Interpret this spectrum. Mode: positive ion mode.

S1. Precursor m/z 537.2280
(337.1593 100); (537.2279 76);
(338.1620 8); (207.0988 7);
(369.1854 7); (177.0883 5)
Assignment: No annotation. Elutes at 292 s.

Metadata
Species: Alternaria
MS platform: Q Exactive
Extract: ethyl acetate
Time: 3 weeks
Material: fungal culture extract
Method: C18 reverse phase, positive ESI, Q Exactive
Dataset: Chemical and Genetic Fungal Diversity
